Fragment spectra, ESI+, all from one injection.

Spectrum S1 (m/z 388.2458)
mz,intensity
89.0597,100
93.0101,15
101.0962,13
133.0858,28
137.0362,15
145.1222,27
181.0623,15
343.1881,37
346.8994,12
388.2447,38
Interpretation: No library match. Formula: undetermined. Precursor loses C2H7N to 343.1881. Low-mass fragments fit 101.0962 C6H13O+, 89.0597 C4H9O2+. Elutes at 4.3 min.

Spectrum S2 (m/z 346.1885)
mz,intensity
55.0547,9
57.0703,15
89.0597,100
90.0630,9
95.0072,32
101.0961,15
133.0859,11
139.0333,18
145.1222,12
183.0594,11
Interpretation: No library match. Formula: undetermined. Low-mass fragments fit 145.1222 C8H17O2+, 101.0961 C6H13O+, 89.0597 C4H9O2+, 57.0703 C4H9+, 55.0547 C4H7+. Elutes at 4.3 min.

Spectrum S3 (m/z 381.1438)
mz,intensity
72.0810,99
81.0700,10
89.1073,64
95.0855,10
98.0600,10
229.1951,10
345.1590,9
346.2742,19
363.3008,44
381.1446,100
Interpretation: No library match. Formula: undetermined. Low-mass fragments fit 98.0600 C5H8NO+, 95.0855 C7H11+, 89.1073 C4H13N2+, 81.0700 C6H9+, 72.0810 C4H10N+. Elutes at 4.3 min.

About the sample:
Species: Homo sapiens
Acquired on: Q Exactive
Study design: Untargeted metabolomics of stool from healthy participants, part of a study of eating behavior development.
Material: stool
Clinical group: healthy
Extract: ethanol-water (9:1)
Method: C18 RP-UHPLC, Q Exactive, positive mode
Study: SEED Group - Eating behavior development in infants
